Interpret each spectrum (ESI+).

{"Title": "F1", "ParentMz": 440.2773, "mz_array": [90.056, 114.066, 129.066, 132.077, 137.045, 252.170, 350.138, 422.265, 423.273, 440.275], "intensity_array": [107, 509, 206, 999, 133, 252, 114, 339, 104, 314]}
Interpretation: Fragments with one fitting formula: 129.066 C5H9N2O2+, 114.066 C4H8N3O+. Formula candidates: C22H38N3O6+, score 0.11. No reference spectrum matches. Eluted at 4.8 min.

{"Title": "F2", "ParentMz": 282.2188, "mz_array": [114.067, 179.155, 193.172, 222.198, 236.211, 250.191, 251.195, 264.207, 265.211, 282.219], "intensity_array": [277, 439, 111, 115, 58, 999, 136, 311, 64, 182], "assignment": ["C4H8N3O+", "C11H19N2+", "", "", "C14H26N3+ (CH2O2 lost)", "C14H24N3O+ (CH4O lost)", "", "C15H26N3O+ (H2O lost)", "", "precursor"]}
Interpretation: Ion C15H28N3O2+, likely [M+H]+ of C15H27N3O2; structure open. Estimated probability 0.81. Eluted at 5.2 min.

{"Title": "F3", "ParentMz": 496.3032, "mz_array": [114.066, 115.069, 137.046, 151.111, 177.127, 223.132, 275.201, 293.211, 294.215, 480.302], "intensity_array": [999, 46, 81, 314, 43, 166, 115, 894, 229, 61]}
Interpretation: Fragments with one fitting formula: 151.111 C10H15O+, 114.066 C4H8N3O+. No formula scored well. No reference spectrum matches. Eluted at 5.1 min.

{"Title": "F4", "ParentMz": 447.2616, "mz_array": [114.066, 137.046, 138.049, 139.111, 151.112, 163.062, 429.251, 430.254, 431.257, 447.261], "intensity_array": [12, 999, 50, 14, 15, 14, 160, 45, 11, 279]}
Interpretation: Losses from the precursor: H2O to 429.251. Fragments with one fitting formula: 137.046 C5H5N4O+. Formula candidates: C24H31N8O+, score 0.12. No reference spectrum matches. Eluted at 5.0 min.

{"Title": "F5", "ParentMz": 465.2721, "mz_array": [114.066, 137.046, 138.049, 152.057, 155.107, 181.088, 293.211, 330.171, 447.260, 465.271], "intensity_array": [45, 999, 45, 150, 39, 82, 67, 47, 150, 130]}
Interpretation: Losses from the precursor: H2O to 447.260. Fragments with one fitting formula: 137.046 C5H5N4O+. No formula scored well. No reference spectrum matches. Eluted at 5.0 min.

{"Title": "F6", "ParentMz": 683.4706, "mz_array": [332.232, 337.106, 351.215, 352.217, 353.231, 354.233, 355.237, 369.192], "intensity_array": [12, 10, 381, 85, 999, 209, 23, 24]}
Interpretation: Best ion formula, uncertain: C36H68NaO10+. Estimated probability 0.52. Eluted at 5.3 min.

{"Title": "F7", "ParentMz": 424.2812, "mz_array": [109.101, 114.066, 139.111, 151.112, 155.107, 238.154, 278.187, 293.211, 422.278, 424.281], "intensity_array": [80, 999, 150, 76, 139, 187, 74, 205, 107, 625], "assignment": ["C8H13+", "C4H8N3O+", "C9H15O+", "C10H15O+", "C9H15O2+", "", "", "C18H29O3+", "", ""]}
Interpretation: Best ion formula, uncertain: C22H38N3O5+. Estimated probability 0.54. Eluted at 4.7 min.

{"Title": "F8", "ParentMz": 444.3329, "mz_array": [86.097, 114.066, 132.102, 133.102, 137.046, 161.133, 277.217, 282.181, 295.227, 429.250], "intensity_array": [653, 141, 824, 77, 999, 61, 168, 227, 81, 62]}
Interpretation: Fragments with one fitting formula: 137.046 C5H5N4O+, 132.102 C6H14NO2+, 114.066 C4H8N3O+, 86.097 C5H12N+. No formula scored well. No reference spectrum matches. Eluted at 5.3 min.

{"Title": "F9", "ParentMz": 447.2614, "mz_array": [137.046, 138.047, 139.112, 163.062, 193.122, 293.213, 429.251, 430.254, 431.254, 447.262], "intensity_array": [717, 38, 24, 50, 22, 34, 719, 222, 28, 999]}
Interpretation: Losses from the precursor: H2O to 429.251. Fragments with one fitting formula: 137.046 C5H5N4O+. No formula scored well. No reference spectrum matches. Eluted at 4.9 min.

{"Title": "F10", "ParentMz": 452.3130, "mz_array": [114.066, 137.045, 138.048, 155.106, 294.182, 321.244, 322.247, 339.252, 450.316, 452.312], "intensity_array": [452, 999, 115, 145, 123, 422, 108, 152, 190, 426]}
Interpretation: Fragments with one fitting formula: 155.106 C9H15O2+, 114.066 C4H8N3O+. No formula scored well. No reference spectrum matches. Eluted at 5.4 min.

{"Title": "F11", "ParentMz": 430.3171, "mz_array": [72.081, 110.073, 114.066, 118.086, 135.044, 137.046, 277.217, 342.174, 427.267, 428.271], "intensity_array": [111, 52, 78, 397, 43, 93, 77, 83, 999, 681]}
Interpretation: Fragments with one fitting formula: 118.086 C5H12NO2+, 114.066 C4H8N3O+, 72.081 C4H10N+. No formula scored well. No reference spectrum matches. Eluted at 5.0 min.

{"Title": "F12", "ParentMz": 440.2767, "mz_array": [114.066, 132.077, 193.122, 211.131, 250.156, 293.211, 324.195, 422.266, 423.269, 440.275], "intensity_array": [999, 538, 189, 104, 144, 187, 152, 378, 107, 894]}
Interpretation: Losses from the precursor: H2O to 422.266. Fragments with one fitting formula: 114.066 C4H8N3O+. Formula candidates: C22H38N3O6+, score 0.17. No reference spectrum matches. Eluted at 4.7 min.

{"Title": "F13", "ParentMz": 238.1439, "mz_array": [109.065, 119.085, 136.112, 137.094, 137.116, 148.075, 150.128, 178.122, 179.124, 238.142], "intensity_array": [54, 39, 227, 54, 32, 153, 56, 999, 133, 111], "assignment": ["C7H9O+", "", "C9H14N+", "", "", "C9H10NO+ (C4H10O2 lost)", "C10H16N+ (C3H4O3 lost)", "C11H16NO+ (C2H4O2 lost)", "", "precursor"]}
Interpretation: Ion C13H20NO3+, likely [M+H]+ of C13H19NO3; structure open. Estimated probability 0.85. Eluted at 5.4 min.

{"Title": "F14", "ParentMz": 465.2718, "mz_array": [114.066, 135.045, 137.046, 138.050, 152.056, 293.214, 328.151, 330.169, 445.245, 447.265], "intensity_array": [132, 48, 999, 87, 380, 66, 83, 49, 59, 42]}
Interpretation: Fragments with one fitting formula: 137.046 C5H5N4O+, 114.066 C4H8N3O+. No formula scored well. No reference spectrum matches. Eluted at 4.9 min.

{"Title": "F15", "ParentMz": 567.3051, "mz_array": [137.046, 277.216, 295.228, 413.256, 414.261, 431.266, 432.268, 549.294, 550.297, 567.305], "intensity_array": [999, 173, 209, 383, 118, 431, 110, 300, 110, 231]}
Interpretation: Losses from the precursor: H2O to 549.294. Fragments with one fitting formula: 137.046 C5H5N4O+. No formula scored well. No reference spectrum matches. Eluted at 4.9 min.

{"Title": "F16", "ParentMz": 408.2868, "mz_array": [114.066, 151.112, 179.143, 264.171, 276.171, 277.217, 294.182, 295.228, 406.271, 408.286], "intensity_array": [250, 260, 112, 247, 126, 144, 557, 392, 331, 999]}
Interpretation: Fragments with one fitting formula: 151.112 C10H15O+, 114.066 C4H8N3O+. Formula candidates: C20H43NO5P+, score 0.20. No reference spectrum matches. Eluted at 5.2 min.

{"Title": "F17", "ParentMz": 258.1489, "mz_array": [107.050, 117.071, 145.065, 149.013, 151.099, 152.109, 155.061, 173.059, 174.063, 258.149], "intensity_array": [142, 90, 371, 98, 120, 96, 164, 999, 130, 188], "assignment": ["C7H7O+", "C9H9+", "C10H9O+", "", "C9H13NO+•", "", "", "C11H9O2+ (C5H11N lost)", "", "precursor"]}
Interpretation: Tentatively Coumaperine, O=C(C=CC=Cc1ccc(O)cc1)N1CCCCC1 (C16H19NO2, [M+H]+). A better scan would help confirm this. Estimated probability 0.59. Eluted at 5.3 min.
Candidates for C16H19NO2 [M+H]+, with the chance of each: Coumaperine, O=C(C=CC=Cc1ccc(O)cc1)N1CCCCC1 0.59 | not listed 0.41

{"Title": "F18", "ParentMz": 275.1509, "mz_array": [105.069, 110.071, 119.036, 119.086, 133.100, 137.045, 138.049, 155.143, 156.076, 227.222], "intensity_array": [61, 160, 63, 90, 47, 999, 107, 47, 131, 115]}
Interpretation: Fragments with one fitting formula: 156.076 C6H10N3O2+, 119.086 C9H11+, 110.071 C5H8N3+, 105.069 C8H9+. Commonly read as 110.071 (histidine immonium), though other structures fit. No formula scored well. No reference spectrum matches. Eluted at 5.0 min.

{"Title": "F19", "ParentMz": 268.2020, "mz_array": [81.070, 114.066, 126.127, 165.139, 166.142, 208.182, 210.160, 236.176, 237.178, 268.203], "intensity_array": [26, 89, 50, 458, 52, 136, 27, 999, 126, 48], "assignment": ["", "C4H8N3O+", "C8H16N+", "C10H17N2+", "", "C12H22N3+ (C2H4O2 lost)", "", "C13H22N3O+ (CH4O lost)", "", "precursor"]}
Interpretation: Ion C14H26N3O2+, likely [M+H]+ of C14H25N3O2; structure open. Estimated probability 0.82. Eluted at 4.7 min.

{"Title": "F20", "ParentMz": 424.2817, "mz_array": [114.066, 139.112, 151.111, 155.107, 193.122, 211.133, 275.201, 293.212, 311.222, 424.281], "intensity_array": [999, 278, 147, 156, 110, 199, 136, 602, 138, 385], "assignment": ["C4H8N3O+", "C9H15O+", "C10H15O+", "C9H15O2+", "C12H17O2+", "C12H19O3+", "C18H27O2+", "C18H29O3+", "C18H31O4+", "precursor"]}
Interpretation: Best ion formula, uncertain: C22H38N3O5+. This ion alone may not settle the call. Estimated probability 0.54. Eluted at 5.0 min.

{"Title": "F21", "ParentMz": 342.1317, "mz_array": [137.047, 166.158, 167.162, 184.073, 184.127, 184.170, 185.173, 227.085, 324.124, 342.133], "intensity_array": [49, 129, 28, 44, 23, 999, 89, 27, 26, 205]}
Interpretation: Best ion formula, uncertain: C17H21NNaO5+. A better scan would help confirm this. Much of the strong signal is not assigned to this ion. Eluted at 4.8 min.

{"Title": "F22", "ParentMz": 348.1816, "mz_array": [131.049, 135.044, 151.039, 161.060, 179.071, 187.039, 188.046, 189.054, 217.050, 302.138], "intensity_array": [494, 458, 999, 460, 706, 506, 460, 672, 744, 783], "assignment": ["C9H7O+", "C8H7O2+", "C8H7O3+", "C10H9O2+", "C10H11O3+", "C11H7O3+", "C11H8O3+•", "C11H9O3+", "C12H9O4+", "C17H20NO4+ (C2H6O lost)"]}
Interpretation: Ion C19H26NO5+, likely [M+H]+ of C19H25NO5; structure open. Estimated probability 0.76. Eluted at 5.3 min.
Candidates for C19H25NO5 [M+H]+, with the chance of each: CCOC(c1ccc2c(c1)OCO2)C(O)C=CC(=O)N1CCCCC1 (in silico) 0.13 | not listed 0.87

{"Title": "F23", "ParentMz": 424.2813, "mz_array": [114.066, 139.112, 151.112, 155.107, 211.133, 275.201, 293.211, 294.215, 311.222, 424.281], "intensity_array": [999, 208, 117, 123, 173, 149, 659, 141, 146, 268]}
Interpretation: Formula candidates: C22H38N3O5+, score 0.88. The first would be C22H37N3O5 as [M+H]+. Assuming C22H38N3O5+: main product ions: 311.222 C18H31O4+, 293.211 C18H29O3+, 275.201 C18H27O2+, 211.133 C12H19O3+, 155.107 C9H15O2+, 151.112 C10H15O+, 139.112 C9H15O+, 114.066 C4H8N3O+. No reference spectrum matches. Eluted at 4.8 min.

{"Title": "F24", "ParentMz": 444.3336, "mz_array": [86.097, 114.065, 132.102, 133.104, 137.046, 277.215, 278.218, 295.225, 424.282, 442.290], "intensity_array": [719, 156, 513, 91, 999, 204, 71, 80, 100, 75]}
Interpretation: Fragments with one fitting formula: 137.046 C5H5N4O+, 132.102 C6H14NO2+, 86.097 C5H12N+. Formula candidates: C25H42N5O2+, score 0.16. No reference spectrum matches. Eluted at 5.2 min.

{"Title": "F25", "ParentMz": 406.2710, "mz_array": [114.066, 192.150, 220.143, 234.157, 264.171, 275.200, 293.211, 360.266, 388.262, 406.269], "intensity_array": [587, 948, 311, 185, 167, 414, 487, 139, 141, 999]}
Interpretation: Losses from the precursor: CH2O2 to 360.266. Formula candidates: C22H36N3O4+, score 0.53. The first would be C22H35N3O4 as [M+H]+. Assuming C22H36N3O4+: peaks explained: 360.266 C21H34N3O2+, 293.211 C18H29O3+, 275.200 C18H27O2+, 264.171 C14H22N3O2+, 192.150 C11H18N3+, 114.066 C4H8N3O+. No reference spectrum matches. Eluted at 5.1 min.

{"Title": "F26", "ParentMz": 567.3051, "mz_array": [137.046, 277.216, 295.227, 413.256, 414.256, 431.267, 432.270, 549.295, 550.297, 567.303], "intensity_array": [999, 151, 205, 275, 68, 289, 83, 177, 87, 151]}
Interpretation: Losses from the precursor: H2O to 549.295. Fragments with one fitting formula: 137.046 C5H5N4O+. No formula scored well. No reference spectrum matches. Eluted at 4.9 min.

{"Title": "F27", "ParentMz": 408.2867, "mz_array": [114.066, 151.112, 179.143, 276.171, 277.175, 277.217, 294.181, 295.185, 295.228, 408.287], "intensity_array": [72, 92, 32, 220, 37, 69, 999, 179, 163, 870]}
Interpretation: Fragments with one fitting formula: 151.112 C10H15O+, 114.066 C4H8N3O+. Formula candidates: C22H38N3O4+, score 0.14. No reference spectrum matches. Eluted at 5.2 min.

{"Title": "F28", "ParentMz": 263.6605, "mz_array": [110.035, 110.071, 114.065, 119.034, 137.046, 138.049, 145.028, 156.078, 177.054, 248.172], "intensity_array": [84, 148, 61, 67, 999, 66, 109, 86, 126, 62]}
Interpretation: No formula scored well. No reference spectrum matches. Eluted at 4.6 min.

{"Title": "F29", "ParentMz": 356.1477, "mz_array": [135.044, 137.045, 161.058, 164.107, 166.085, 175.040, 203.185, 247.083, 354.227, 356.148], "intensity_array": [100, 151, 109, 52, 56, 68, 64, 54, 52, 999], "assignment": ["C8H7O2+", "C4H9O5+", "", "C10H14NO+", "C9H12NO2+", "C10H7O3+", "", "C13H13NO4+•", "", "precursor"]}
Interpretation: Best ion formula, uncertain: C18H23NNaO5+. This ion alone may not settle the call. Estimated probability 0.80. Eluted at 5.3 min.

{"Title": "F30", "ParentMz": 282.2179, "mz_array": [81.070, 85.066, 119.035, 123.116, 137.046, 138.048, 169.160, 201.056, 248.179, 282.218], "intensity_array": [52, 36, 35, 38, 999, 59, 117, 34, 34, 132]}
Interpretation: Best ion formula, uncertain: C15H28N3O2+. A better scan would help confirm this. Much of the strong signal is not assigned to this ion. Eluted at 5.1 min.

{"Title": "F31", "ParentMz": 302.1395, "mz_array": [112.076, 131.049, 135.044, 138.092, 159.045, 161.059, 187.039, 188.045, 189.056, 199.039], "intensity_array": [999, 667, 348, 269, 256, 454, 298, 431, 402, 747], "assignment": ["C6H10NO+", "C9H7O+", "C8H7O2+", "", "", "C10H9O2+", "C11H7O3+", "", "", "C12H7O3+"]}
Interpretation: Best ion formula, uncertain: C17H20NO4+. Possibly formed in the source. Estimated probability 0.64. Eluted at 5.3 min.

{"Title": "F32", "ParentMz": 332.1865, "mz_array": [86.098, 105.032, 135.044, 136.047, 137.049, 149.059, 169.065, 199.075, 227.070, 330.171], "intensity_array": [73, 43, 999, 89, 42, 118, 40, 61, 87, 216], "assignment": ["", "", "C8H7O2+", "", "", "", "C12H9O+", "C13H11O2+", "", ""]}
Interpretation: Best ion formula, uncertain: C19H26NO4+. Estimated probability 0.62. Eluted at 4.7 min.

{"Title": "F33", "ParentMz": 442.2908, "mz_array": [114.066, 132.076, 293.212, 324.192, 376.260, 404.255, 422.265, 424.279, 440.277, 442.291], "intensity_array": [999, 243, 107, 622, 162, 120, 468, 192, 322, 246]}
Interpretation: Losses from the precursor: H2O to 424.279. Formula candidates: C22H40N3O6+, score 0.62. The first would be C22H39N3O6 as [M+H]+. Assuming C22H40N3O6+: fragments: 424.279 C22H38N3O5+, 376.260 C21H34N3O3+, 324.192 C16H26N3O4+, 293.212 C18H29O3+, 132.076 C4H10N3O2+, 114.066 C4H8N3O+. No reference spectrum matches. Eluted at 4.8 min.

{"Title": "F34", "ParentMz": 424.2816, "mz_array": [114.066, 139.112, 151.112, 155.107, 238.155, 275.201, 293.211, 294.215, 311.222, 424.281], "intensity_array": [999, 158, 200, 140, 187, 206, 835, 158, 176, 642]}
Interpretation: Formula candidates: C22H38N3O5+, score 0.78. The first would be C22H37N3O5 as [M+H]+. Assuming C22H38N3O5+: peaks explained: 311.222 C18H31O4+, 293.211 C18H29O3+, 275.201 C18H27O2+, 238.155 C12H20N3O2+, 155.107 C9H15O2+, 151.112 C10H15O+, 139.112 C9H15O+, 114.066 C4H8N3O+. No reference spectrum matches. Eluted at 4.9 min.

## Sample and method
Source given for the study: food metagenome
Mass spectrometer: maXis
Study design: A reference collection of about 3500 food and beverage samples from the Global FoodOmics Project, analysed by untargeted LC-MS/MS to support a food-specific spectral search tool. The runs are not arranged as a controlled experiment with comparison groups.
Material: food and beverage
Extract: ethanol
Method: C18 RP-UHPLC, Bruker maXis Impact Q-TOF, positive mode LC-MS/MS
Data set: Global Foodomics dataset 3500
